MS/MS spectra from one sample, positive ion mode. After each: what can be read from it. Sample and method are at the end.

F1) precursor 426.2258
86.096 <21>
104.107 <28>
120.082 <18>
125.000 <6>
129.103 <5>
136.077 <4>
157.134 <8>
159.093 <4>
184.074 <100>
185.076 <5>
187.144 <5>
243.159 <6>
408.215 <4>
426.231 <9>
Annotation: Likely the lipid PC 10:0 (C18H36NO8P, [M+H]+). Estimated probability 0.76. RT 4.2 min.
Peaks: 86.096 C5H12N+; 104.107 C5H14NO+; 120.082 C8H10N+; 125.000 C2H6O4P+; 184.074 C5H15NO4P+; 243.159 C13H23O4+

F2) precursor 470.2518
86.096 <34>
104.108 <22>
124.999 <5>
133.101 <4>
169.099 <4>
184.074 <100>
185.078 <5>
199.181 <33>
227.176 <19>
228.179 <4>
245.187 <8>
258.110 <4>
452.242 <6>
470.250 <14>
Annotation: A weak lead: LPC 12:1;O2, C20H40NO9P, [M+H]+. Estimated probability 0.52. RT 4.5 min.
Peaks: 86.096 C5H12N+; 104.108 C5H14NO+; 124.999 C2H6O4P+; 184.074 C5H15NO4P+; 452.242 C20H39NO8P+; 470.250 C20H41NO9P+ precursor

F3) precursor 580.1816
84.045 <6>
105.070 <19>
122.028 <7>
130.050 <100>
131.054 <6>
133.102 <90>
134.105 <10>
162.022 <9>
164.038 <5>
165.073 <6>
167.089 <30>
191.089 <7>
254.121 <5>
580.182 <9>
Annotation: By mass alone: 133.102 C10H13+, 130.050 C5H8NO3+, 105.070 C8H9+, 84.045 C4H6NO+. RT 4.2 min.

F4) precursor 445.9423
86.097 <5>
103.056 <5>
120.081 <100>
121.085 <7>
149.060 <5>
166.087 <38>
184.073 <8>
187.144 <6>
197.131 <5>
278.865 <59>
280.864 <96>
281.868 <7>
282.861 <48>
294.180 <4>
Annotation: By mass alone: 120.081 C8H10N+, 86.097 C5H12N+. Often a marker: 120.081 (phenylalanine immonium); isomers are possible. RT 4.4 min.

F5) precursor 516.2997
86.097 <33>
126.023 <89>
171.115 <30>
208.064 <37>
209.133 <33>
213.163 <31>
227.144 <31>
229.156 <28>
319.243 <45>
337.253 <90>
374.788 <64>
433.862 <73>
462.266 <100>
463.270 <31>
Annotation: [M+H]+ of C26H45NO7S; a weak lead is Taurocholic acid, CC(CCC(=O)NCCS(=O)(=O)O)C1CCC2C3C(O)CC4CC(O)CCC4(C)C3CC(O)C12C or something close to it. Estimated probability 0.59. RT 4.4 min.
Ranked candidates for C26H45NO7S [M+H]+: taurohyocholic acid, CC(CCC(=O)NCCS(=O)(=O)O)C1CCC2C3C(O)C(O)C4CC(O)CCC4(C)C3CCC12C, p=0.15; CC(CCC(=O)NCCS(=O)(=O)O)C1CCC2C3(O)CCC4CC(O)CCC4(C)C3CC(O)C12C, p=0.12; Taurocholic acid, CC(CCC(=O)NCCS(=O)(=O)O)C1CCC2C3C(O)CC4CC(O)CCC4(C)C3CC(O)C12C, p=0.04; CC(CCC(=O)NCCS(=O)(=O)O)C1CCC2C3CC(O)C4CC(O)CCC4(C)C3CC(O)C12C, p=0.03; other, p=0.66
Peaks: 86.097 C5H12N+; 126.023 C2H8NO3S+; 208.064 C7H14NO4S+; 209.133 C16H17+; 227.144 C16H19O+; 319.243 C24H31+; 337.253 C24H33O+

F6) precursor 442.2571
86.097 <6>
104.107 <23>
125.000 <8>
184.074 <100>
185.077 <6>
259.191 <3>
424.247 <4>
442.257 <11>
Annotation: A weak lead: LPC 11:0;O, C19H40NO8P, [M+H]+. Estimated probability 0.62. RT 4.3 min.
Peaks: 86.097 C5H12N+; 104.107 C5H14NO+; 125.000 C2H6O4P+; 184.074 C5H15NO4P+; 442.257 C19H41NO8P+ precursor

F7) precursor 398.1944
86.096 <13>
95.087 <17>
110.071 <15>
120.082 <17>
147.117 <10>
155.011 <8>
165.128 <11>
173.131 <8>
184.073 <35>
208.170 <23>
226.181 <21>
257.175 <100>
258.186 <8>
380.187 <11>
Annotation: Best ion formula, uncertain: C16H33NO8P+. Estimated probability 0.80. RT 4.4 min.
Peaks: 86.096 C5H12N+; 95.087 C7H11+; 120.082 C8H10N+; 147.117 C11H15+; 155.011 C3H8O5P+; 165.128 C11H17O+; 184.073 C5H15NO4P+; 208.170 C13H22NO+; 226.181 C13H24NO2+; 257.175 C14H25O4+

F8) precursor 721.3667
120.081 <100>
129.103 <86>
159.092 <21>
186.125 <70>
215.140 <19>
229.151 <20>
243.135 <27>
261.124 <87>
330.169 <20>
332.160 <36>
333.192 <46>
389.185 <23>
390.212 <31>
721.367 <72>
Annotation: C36H49N8O8+; most likely C36H48N8O8 as [M+H]+. No structure assigned. Estimated probability 0.87. RT 4.3 min.
Peaks: 120.081 C8H10N+; 129.103 C6H13N2O+; 159.092 C10H11N2+; 186.125 C8H16N3O2+; 215.140 C10H19N2O3+; 261.124 C14H17N2O3+; 721.367 C36H49N8O8+ precursor

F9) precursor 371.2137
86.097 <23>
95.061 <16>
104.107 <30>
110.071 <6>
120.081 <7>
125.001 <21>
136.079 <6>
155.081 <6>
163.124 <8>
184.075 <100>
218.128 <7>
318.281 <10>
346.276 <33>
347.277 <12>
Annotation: By mass alone: 163.124 C10H15N2+, 120.081 C8H10N+, 110.071 C5H8N3+, 104.107 C5H14NO+, 95.061 C5H7N2+, 86.097 C5H12N+. Often a marker: 104.107 (choline); isomers are possible. RT 4.5 min.

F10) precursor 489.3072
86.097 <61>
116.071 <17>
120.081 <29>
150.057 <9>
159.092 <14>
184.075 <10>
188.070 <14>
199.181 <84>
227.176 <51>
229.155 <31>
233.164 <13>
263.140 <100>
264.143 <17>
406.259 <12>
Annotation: C26H41N4O5+; most likely C26H40N4O5 as [M+H]+. No structure assigned. Estimated probability 0.83. RT 4.3 min.
Peaks: 86.097 C5H12N+; 116.071 C5H10NO2+; 120.081 C8H10N+; 159.092 C10H11N2+; 188.070 C11H10NO2+; 199.181 C11H23N2O+; 227.176 C12H23N2O2+; 229.155 C11H21N2O3+; 263.140 C14H19N2O3+

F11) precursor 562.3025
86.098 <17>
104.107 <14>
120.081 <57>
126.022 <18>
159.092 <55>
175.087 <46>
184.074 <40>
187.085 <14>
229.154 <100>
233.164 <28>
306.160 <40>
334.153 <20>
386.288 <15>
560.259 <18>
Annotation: By mass alone: 159.092 C10H11N2+, 120.081 C8H10N+, 104.107 C5H14NO+. Often a marker: 159.092 (tryptophan immonium), 120.081 (phenylalanine immonium); isomers are possible. RT 4.5 min.

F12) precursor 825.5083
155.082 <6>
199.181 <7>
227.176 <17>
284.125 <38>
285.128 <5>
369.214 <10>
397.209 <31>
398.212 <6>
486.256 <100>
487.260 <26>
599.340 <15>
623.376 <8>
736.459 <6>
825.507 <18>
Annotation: Best ion formula, uncertain: C39H69N8O11+. Estimated probability 0.76. RT 4.4 min.
Peaks: 155.082 C7H11N2O2+; 199.181 C11H23N2O+; 227.176 C12H23N2O2+; 486.256 C21H36N5O8+; 825.507 C39H69N8O11+ precursor

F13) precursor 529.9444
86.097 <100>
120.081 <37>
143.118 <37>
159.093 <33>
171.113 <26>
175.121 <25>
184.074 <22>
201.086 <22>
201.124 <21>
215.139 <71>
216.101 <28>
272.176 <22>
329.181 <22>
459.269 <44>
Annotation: By mass alone: 120.081 C8H10N+, 86.097 C5H12N+. Often a marker: 120.081 (phenylalanine immonium); isomers are possible. RT 4.3 min.

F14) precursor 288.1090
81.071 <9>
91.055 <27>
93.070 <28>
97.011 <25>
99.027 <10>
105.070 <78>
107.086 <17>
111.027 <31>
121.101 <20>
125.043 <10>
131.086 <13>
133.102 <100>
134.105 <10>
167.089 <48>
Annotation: Best ion formula, uncertain: C13H22NO2S2+. Estimated probability 0.89. RT 4.5 min.
Peaks: 81.071 C6H9+; 91.055 C7H7+; 93.070 C7H9+; 97.011 C5H5S+; 99.027 C5H7S+; 105.070 C8H9+; 107.086 C8H11+; 111.027 C6H7S+; 121.101 C9H13+; 125.043 C7H9S+; 131.086 C10H11+; 133.102 C10H13+; 167.089 C10H15S+

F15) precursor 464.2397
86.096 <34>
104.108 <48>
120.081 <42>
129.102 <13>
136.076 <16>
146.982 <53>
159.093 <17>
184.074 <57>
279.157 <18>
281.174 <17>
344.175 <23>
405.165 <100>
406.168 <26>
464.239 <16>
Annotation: A weak lead: LPC 11:0;O, C19H40NO8P, [M+Na]+. Estimated probability 0.56. RT 4.4 min.
Peaks: 86.096 C5H12N+; 104.108 C5H14NO+; 120.081 C8H10N+; 136.076 C8H10NO+; 146.982 C2H5NaO4P+; 281.174 C14H26NaO4+; 405.165 C16H31NaO8P+; 464.239 C19H40NNaO8P+ precursor

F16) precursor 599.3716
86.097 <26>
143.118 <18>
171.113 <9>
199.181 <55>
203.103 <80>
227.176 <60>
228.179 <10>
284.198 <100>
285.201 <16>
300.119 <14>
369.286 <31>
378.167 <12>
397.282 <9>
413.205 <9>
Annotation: By mass alone: 143.118 C7H15N2O+, 86.097 C5H12N+. Often a marker: 86.097 (leucine or isoleucine immonium); isomers are possible. RT 4.2 min.

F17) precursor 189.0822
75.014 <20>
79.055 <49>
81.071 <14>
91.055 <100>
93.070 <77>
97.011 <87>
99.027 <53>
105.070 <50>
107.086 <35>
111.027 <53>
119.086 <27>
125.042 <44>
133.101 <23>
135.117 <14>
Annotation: No confident match or formula. RT 4.1 min.

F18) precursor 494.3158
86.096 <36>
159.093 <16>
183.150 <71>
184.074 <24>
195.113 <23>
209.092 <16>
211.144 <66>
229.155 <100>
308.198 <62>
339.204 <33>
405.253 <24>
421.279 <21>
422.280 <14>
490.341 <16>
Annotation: By mass alone: 86.096 C5H12N+. RT 4.5 min.

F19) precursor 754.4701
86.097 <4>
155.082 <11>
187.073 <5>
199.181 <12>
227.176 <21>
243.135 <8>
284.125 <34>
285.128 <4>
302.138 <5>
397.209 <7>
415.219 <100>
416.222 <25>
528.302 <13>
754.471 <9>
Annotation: Best ion formula, uncertain: C36H64N7O10+. Estimated probability 0.69. RT 4.4 min.
Peaks: 86.097 C5H12N+; 155.082 C7H11N2O2+; 199.181 C11H23N2O+; 227.176 C12H23N2O2+; 243.135 C11H19N2O4+; 284.125 C12H18N3O5+; 415.219 C18H31N4O7+; 528.302 C19H42N7O10+; 754.471 C36H64N7O10+ precursor

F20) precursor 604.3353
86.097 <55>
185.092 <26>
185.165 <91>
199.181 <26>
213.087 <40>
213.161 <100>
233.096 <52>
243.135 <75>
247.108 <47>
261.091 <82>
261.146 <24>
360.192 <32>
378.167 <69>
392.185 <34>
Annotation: C27H50N5O8S+; most likely C27H49N5O8S as [M+H]+. No structure assigned. Estimated probability 0.81. RT 4.2 min.
Peaks: 86.097 C5H12N+; 185.092 C8H13N2O3+; 185.165 C10H21N2O+; 199.181 C11H23N2O+; 213.087 C9H13N2O4+; 213.161 C11H21N2O2+; 243.135 C11H19N2O4+; 247.108 C13H15N2O3+; 261.146 C11H21N2O5+; 360.192 C11H30N5O6S+; 378.167 C10H28N5O8S+; 392.185 C16H30N3O6S+

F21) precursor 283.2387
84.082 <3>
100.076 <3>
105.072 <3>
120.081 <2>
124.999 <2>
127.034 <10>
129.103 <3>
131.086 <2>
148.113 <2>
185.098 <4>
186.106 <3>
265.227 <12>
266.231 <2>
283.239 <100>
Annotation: By mass alone: 129.103 C6H13N2O+. RT 4.5 min.

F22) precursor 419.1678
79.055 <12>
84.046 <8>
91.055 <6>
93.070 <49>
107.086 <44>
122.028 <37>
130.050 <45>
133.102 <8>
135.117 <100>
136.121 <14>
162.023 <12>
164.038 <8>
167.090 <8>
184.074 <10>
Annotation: By mass alone: 135.117 C10H15+, 133.102 C10H13+, 130.050 C5H8NO3+, 107.086 C8H11+, 93.070 C7H9+, 91.055 C7H7+, 79.055 C6H7+. Formula candidates: C18H31N2O5S2+ (score 0.25, explains 86%). RT 4.5 min.

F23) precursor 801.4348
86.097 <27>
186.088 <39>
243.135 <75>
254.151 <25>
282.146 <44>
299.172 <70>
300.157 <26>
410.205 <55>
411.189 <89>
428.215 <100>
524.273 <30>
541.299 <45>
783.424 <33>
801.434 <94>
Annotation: Precursor loses H2O to 783.424. By mass alone: 86.097 C5H12N+. Often a marker: 86.097 (leucine or isoleucine immonium); isomers are possible. RT 4.3 min.

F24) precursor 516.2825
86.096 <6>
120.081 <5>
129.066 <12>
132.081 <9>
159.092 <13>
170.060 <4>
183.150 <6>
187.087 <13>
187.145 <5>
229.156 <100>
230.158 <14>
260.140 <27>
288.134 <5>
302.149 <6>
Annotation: C26H38N5O6+; most likely C26H37N5O6 as [M+H]+. No structure assigned. Estimated probability 0.90. RT 4.2 min.
Ranked candidates for C26H37N5O6 [M+H]+: CCC(C)C(NC(=O)C1CCCN1C(=O)C(Cc1c[nH]c2ccccc12)NC(=O)C(N)C(C)O)C(=O)O (in silico), p=0.09; CC(C)CC(NC(=O)C1CCCN1C(=O)C(Cc1c[nH]c2ccccc12)NC(=O)C(N)C(C)O)C(=O)O (in silico), p=0.04; other, p=0.87
Peaks: 86.096 C5H12N+; 120.081 C8H10N+; 129.066 C5H9N2O2+; 132.081 C9H10N+; 159.092 C10H11N2+; 183.150 C10H19N2O+; 187.087 C11H11N2O+; 187.145 C9H19N2O2+; 229.156 C11H21N2O3+; 260.140 C14H18N3O2+; 302.149 C16H20N3O3+

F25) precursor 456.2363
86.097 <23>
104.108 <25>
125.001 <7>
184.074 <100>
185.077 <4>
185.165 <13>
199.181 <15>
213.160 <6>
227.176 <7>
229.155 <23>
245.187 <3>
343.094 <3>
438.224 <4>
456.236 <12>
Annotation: A weak lead: LPC 11:1;O2, C19H38NO9P, [M+H]+. Estimated probability 0.73. RT 4.3 min.
Peaks: 86.097 C5H12N+; 104.108 C5H14NO+; 125.001 C2H6O4P+; 184.074 C5H15NO4P+; 456.236 C19H39NO9P+ precursor

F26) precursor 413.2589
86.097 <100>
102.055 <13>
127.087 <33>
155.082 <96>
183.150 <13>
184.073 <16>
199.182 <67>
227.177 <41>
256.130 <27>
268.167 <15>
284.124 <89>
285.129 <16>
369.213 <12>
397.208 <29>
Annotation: By mass alone: 127.087 C6H11N2O+, 102.055 C4H8NO2+, 86.097 C5H12N+. RT 4.4 min.

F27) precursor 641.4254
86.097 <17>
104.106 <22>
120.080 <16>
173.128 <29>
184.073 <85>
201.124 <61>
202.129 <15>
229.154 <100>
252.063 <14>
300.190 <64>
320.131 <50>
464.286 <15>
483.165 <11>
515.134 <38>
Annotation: By mass alone: 86.097 C5H12N+. RT 4.5 min.

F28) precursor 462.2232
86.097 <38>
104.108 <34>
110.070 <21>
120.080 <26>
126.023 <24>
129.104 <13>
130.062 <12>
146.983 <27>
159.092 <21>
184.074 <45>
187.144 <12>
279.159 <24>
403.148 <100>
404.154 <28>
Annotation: C19H38NNaO8P+; most likely C19H38NO8P as [M+Na]+. No structure assigned. Estimated probability 0.85. RT 4.5 min.
Ranked candidates for C19H38NO8P [M+Na]+: CCCCCCC(=O)OC(COC(=O)CCC)COP(=O)([O-])OCC[N+](C)(C)C, p=0.09; other, p=0.91
Peaks: 86.097 C5H12N+; 104.108 C5H14NO+; 120.080 C8H10N+; 146.983 C2H5NaO4P+; 279.159 C14H24NaO4+

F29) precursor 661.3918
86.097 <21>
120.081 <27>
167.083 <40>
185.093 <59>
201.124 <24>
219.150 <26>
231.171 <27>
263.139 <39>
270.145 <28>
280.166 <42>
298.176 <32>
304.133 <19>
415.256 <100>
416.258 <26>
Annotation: C33H53N6O8+; most likely C33H52N6O8 as [M+H]+. No structure assigned. Estimated probability 0.76. RT 4.3 min.
Ranked candidates for C33H52N6O8 [M+H]+: CC(C)CC(NC(=O)C(CO)NC(=O)C1CCCN1C(=O)C(Cc1ccccc1)NC(=O)C(N)C(C)C)C(=O)NC(C(=O)O)C(C)C (in silico), p=0.12; other, p=0.88
Peaks: 86.097 C5H12N+; 120.081 C8H10N+; 167.083 C8H11N2O2+; 185.093 C8H13N2O3+; 201.124 C9H17N2O3+; 219.150 C13H19N2O+; 231.171 C11H23N2O3+; 270.145 C12H20N3O4+; 280.166 C14H22N3O3+; 298.176 C14H24N3O4+; 415.256 C19H35N4O6+

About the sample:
Species: Kyphosus
Instrument: maXis
Material: gut digesta
Gut section: midgut 2
Extract: 50% MeOH/H2O
Method: polar C18, ESI positive, DDA, maXis HD
Project: Fishgut Samples from Kona June 2019
Keywords: fish, gut, GI tract, pyloric caecum, stomach
